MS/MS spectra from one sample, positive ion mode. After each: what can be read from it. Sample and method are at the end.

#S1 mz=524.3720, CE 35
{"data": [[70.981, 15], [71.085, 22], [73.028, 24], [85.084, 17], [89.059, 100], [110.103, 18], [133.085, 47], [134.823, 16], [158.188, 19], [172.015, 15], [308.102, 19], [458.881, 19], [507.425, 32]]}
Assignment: Formula: undetermined. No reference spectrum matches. The spectrum may be mixed. tR 4.8 min.

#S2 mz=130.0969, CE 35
{"data": [[56.049, 21, "C3H6N+"], [57.070, 22, "C4H9+"], [69.044, 8, "C3H5N2+"], [70.065, 8, "C4H8N+"], [71.049, 71, "C4H7O+"], [74.096, 9, "C4H12N+"], [88.112, 87], [98.071, 100, "C4H8N3+"], [130.097, 16, "C5H12N3O+ precursor"]]}
Assignment: C5H12N3O+; most likely C5H11N3O as [M+H]+. No structure assigned. Estimated probability 0.88. The spectrum may be mixed. tR 4.8 min.
Candidates for C5H11N3O [M+H]+, with the chance of each: 5-(methoxymethyl)-4,5-dihydro-1H-imidazol-2-amine, COCC1CN=C(N)N1 (0.13); 1-azido-4-methoxybutane, COCCCCN=[N+]=[N-] (0.07); not listed (0.80)

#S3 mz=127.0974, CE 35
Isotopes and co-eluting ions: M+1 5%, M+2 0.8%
{"data": [[68.049, 42, "C4H6N+"], [85.076, 100, "C4H9N2+"], [110.071, 38, "C5H8N3+"], [127.097, 37, "C5H11N4+ precursor"]]}
Assignment: C5H11N4+; most likely C5H10N4 as [M+H]+. No structure assigned. Class: Organonitrogen compounds. Estimated probability 0.87. tR 4.7 min.
Candidates for C5H10N4 [M+H]+, with the chance of each: 2-(3-cyanopropyl)guanidine, N#CCCCN=C(N)N (0.49); 5,6-dihydro-1H-pyridazine-2-carboximidamide, N=C(N)N1C=CCCN1 (0.04); not listed (0.47)

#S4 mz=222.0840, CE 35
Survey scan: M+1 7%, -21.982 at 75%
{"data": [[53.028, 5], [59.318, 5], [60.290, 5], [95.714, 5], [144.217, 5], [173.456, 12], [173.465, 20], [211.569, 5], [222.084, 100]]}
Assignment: Composition C8H13N3NaO3+; not identified further. This ion alone may not settle the call. tR 4.5 min.

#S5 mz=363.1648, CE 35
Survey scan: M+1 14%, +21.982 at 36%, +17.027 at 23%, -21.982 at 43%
{"data": [[86.060, 57, "C4H8NO+"], [120.080, 62, "C8H10N+"], [131.081, 100, "C5H11N2O2+"], [167.805, 4], [363.163, 26, "C17H23N4O5+ precursor"]]}
Assignment: C17H23N4O5+; most likely C17H22N4O5 as [M+H]+. No structure assigned. Estimated probability 0.75. tR 4.7 min.
Candidates for C17H22N4O5 [M+H]+, with the chance of each: NC(=O)C1CC(O)CN1C(=O)C(Cc1ccccc1)NC(=O)CNC=O (in silico) (0.14); not listed (0.86)

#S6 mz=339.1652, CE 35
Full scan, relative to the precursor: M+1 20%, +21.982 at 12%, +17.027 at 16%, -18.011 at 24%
{"data": [[70.065, 47, "C4H8N+"], [81.032, 12, "C3H3N3+•"], [84.976, 12], [86.060, 20, "C4H8NO+"], [111.091, 58, "C6H11N2+"], [114.147, 12], [116.070, 100, "C5H10NO2+"], [139.086, 92, "C7H11N2O+"], [151.969, 11], [159.149, 10], [159.194, 10], [167.081, 52, "C8H11N2O2+"], [173.091, 69, "C7H13N2O3+"], [178.097, 13, "C9H12N3O+"], [224.103, 16, "C10H14N3O3+"], [255.843, 10]]}
Assignment: C15H23N4O5+; most likely C15H22N4O5 as [M+H]+. No structure assigned. Estimated probability 0.72. tR 4.5 min.

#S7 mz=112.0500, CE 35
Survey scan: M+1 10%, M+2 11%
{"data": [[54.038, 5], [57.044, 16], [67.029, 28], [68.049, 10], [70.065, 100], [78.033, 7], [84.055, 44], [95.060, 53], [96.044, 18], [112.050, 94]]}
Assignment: Best ion formula, uncertain: C4H6N3O+. The call may need more than this one scan. tR 4.6 min.

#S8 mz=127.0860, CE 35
{"data": [[68.049, 38, "C4H6N+"], [85.076, 100, "C4H9N2+"], [110.071, 37]]}
Assignment: C6H11N2O+; most likely C6H10N2O as [M+H]+. No structure assigned. Estimated probability 0.79. The spectrum may be mixed. tR 4.7 min.

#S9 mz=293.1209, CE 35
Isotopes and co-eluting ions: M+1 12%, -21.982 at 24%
{"data": [[173.462, 3], [208.104, 1, "C8H15N3NaO2+"], [248.099, 2, "C10H15N3NaO3+"], [293.121, 100, "C11H18N4NaO4+ precursor"]]}
Assignment: Best ion formula, uncertain: C11H18N4NaO4+. This scan alone may not settle the call. Estimated probability 0.85. tR 4.7 min.

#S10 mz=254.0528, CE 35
{"data": [[70.065, 100, "C4H8N+"], [141.102, 4, "C7H13N2O+"], [155.081, 8, "C7H11N2O2+"], [183.076, 17, "C8H11N2O3+"]]}
Assignment: C8H13KN3O4+; most likely C8H13N3O4 as [M+K]+. No structure assigned. This ion alone may not settle the call. Estimated probability 0.81. The spectrum may be mixed. tR 4.7 min.

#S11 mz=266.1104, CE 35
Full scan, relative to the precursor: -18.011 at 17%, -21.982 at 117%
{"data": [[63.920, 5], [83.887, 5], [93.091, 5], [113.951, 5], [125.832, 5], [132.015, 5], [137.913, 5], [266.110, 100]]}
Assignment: Composition C10H17N3NaO4+; not identified further. This ion alone may not settle the call. tR 4.6 min.

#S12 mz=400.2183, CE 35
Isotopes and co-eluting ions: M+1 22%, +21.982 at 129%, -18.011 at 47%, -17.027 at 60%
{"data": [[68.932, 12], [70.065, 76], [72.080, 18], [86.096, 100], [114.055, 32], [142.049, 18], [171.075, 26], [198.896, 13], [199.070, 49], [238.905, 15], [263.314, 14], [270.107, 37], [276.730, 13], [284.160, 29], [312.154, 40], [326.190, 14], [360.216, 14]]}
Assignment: Formula: undetermined. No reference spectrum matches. tR 4.6 min.

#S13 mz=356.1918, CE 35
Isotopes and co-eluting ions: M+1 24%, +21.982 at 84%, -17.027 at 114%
{"data": [[61.917, 5], [70.065, 100, "C4H8N+"], [79.035, 5], [86.060, 6, "C4H8NO+"], [86.096, 7, "C5H12N+"], [132.117, 5], [141.101, 7, "C7H13N2O+"], [169.097, 6, "C8H13N2O2+"], [183.075, 16, "C8H11N2O3+"], [211.107, 17, "C10H15N2O3+"], [224.743, 6], [243.144, 8, "C10H19N4O3+"], [282.143, 13, "C13H20N3O4+"], [284.846, 7], [333.751, 6]]}
Assignment: Best ion formula, uncertain: C15H26N5O5+. Estimated probability 0.51. tR 4.8 min.

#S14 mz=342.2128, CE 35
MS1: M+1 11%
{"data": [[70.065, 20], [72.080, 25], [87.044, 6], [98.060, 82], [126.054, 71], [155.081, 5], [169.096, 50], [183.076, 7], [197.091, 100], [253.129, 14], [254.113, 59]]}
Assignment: Formula: undetermined. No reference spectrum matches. tR 4.5 min.

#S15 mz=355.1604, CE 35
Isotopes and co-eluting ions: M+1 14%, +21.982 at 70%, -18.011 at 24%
{"data": [[70.065, 100, "C4H8N+"], [86.060, 15, "C4H8NO+"], [114.054, 30, "C5H8NO2+"], [115.086, 18, "C5H11N2O+"], [142.049, 19, "C6H8NO3+"], [157.096, 61, "C7H13N2O2+"], [171.076, 6, "C7H11N2O3+"], [181.060, 12, "C8H9N2O3+"], [199.070, 9, "C8H11N2O4+"], [295.139, 8, "C13H19N4O4+"], [296.123, 10, "C13H18N3O5+"], [313.149, 8, "C13H21N4O5+"], [337.150, 25, "C15H21N4O5+"], [355.161, 5, "C15H23N4O6+ precursor"]]}
Assignment: Best ion formula, uncertain: C15H23N4O6+. Estimated probability 0.50. tR 4.7 min.

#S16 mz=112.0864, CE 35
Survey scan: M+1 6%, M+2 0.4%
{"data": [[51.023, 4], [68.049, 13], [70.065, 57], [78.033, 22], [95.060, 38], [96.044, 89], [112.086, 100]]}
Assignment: C5H10N3+; most likely C5H9N3 as [M+H]+. No structure assigned. tR 4.8 min.

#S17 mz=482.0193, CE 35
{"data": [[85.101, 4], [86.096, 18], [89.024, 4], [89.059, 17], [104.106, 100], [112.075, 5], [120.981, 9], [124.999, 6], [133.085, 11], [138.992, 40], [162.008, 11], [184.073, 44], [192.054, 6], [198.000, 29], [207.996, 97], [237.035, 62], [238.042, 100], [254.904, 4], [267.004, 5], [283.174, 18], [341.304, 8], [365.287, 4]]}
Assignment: Formula candidates: C10H18N3O15P2+ (87% of fragment height). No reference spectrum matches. The spectrum may be mixed. tR 4.5 min.

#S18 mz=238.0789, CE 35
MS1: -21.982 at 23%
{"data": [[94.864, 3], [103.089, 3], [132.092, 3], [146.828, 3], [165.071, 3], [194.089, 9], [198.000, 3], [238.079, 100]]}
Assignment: Best ion formula, uncertain: C8H13N3NaO4+. This scan alone may not settle the call. tR 4.6 min.

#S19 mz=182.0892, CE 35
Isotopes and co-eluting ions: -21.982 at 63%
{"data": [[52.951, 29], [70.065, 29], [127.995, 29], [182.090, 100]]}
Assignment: Best ion formula, uncertain: C6H13N3NaO2+. This ion alone may not settle the call. tR 4.6 min.

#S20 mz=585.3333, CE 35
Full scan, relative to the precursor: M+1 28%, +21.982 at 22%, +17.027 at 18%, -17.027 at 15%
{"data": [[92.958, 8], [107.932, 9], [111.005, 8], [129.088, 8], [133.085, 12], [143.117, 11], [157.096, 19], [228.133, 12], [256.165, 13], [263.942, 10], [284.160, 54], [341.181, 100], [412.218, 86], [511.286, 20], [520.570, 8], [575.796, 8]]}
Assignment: Formula: undetermined. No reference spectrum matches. tR 4.7 min.

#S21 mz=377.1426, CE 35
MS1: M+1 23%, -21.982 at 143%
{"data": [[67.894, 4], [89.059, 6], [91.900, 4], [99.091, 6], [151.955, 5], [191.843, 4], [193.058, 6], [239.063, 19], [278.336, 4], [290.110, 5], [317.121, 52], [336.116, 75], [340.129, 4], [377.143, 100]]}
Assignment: Losses from the precursor: C2H4O2 to 317.121. Formula: undetermined. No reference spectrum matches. tR 4.7 min.

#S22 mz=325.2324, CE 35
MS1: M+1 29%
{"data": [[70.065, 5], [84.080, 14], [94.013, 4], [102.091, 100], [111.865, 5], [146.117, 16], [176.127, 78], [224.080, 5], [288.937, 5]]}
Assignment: Formula candidates: C14H33N2O6+ (82% of fragment height). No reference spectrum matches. tR 4.7 min.

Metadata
Species: Homo sapiens
Mass spectrometer: Obitrap ID-X Tribrid
Material: tibial bone
Method: HILIC, positive ESI, metabolomics
Decomposition stage: Fresh
Clinical group: deceased body donor
Time: 2-10 days (fresh, pre-placement)
Title: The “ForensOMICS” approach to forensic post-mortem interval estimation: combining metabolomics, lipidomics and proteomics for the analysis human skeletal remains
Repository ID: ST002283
